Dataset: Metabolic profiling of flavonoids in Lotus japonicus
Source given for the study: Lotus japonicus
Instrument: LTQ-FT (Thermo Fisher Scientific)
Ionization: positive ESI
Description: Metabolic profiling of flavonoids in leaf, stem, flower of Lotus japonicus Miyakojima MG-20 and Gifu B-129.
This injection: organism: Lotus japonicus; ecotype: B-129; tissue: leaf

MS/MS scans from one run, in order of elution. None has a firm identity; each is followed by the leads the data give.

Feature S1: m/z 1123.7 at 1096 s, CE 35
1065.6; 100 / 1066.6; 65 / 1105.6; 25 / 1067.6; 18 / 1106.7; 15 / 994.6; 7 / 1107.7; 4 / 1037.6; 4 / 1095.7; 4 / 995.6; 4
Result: Tentative composition C60H92N8NaO11+. This spectrum alone may not be enough to confirm it.

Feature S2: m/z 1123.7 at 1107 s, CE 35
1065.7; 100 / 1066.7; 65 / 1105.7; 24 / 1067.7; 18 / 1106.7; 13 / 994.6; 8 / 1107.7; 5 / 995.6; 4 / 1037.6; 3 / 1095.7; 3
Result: Tentative composition C60H92N8NaO11+. This spectrum alone may not be enough to confirm it.

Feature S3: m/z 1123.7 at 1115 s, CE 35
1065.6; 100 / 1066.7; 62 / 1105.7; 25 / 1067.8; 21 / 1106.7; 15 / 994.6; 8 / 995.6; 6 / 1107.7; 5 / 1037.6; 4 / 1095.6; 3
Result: Tentative composition C60H92N8NaO11+. This spectrum alone may not be enough to confirm it.

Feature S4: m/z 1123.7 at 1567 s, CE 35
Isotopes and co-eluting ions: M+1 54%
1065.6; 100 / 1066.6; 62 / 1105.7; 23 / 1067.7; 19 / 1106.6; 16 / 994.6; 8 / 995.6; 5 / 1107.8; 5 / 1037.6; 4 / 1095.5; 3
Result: Tentative composition C60H92N8NaO11+. This spectrum alone may not be enough to confirm it.

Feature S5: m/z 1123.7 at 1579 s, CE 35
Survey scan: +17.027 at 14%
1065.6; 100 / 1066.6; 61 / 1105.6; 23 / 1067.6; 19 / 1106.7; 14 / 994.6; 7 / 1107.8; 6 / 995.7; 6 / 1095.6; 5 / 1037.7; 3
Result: Tentative composition C60H92N8NaO11+. This spectrum alone may not be enough to confirm it.

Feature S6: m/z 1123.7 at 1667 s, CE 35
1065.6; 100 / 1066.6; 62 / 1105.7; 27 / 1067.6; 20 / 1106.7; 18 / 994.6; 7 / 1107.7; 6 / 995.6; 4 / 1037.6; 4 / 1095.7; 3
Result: Tentative composition C60H92N8NaO11+. This spectrum alone may not be enough to confirm it.
Candidates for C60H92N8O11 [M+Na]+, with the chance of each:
  Aureobasidin A, CCC(C)C1NC(=O)C2CCCN2C(=O)C(Cc2ccccc2)N(C)C(=O)C(Cc2ccccc2)NC(=O)C(C(C)C)N(C)C(=O)C(C(C)CC)OC(=O)C(C(C)(C)O)N(C)C(=O)C(CC(C)C)NC(=O)C(C(C)C)N(C)C1=O, p=0.40
  not listed, p=0.60

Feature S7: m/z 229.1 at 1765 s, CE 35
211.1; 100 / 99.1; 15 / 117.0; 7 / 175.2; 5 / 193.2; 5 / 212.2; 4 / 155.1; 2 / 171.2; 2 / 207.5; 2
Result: Tentative composition C11H17O5+. This spectrum alone may not be enough to confirm it.

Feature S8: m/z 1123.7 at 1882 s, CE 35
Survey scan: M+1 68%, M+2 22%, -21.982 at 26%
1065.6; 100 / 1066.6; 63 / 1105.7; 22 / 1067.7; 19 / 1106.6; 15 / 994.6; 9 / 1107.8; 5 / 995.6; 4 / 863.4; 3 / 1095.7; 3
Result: Tentative composition C60H92N8NaO11+. This spectrum alone may not be enough to confirm it.
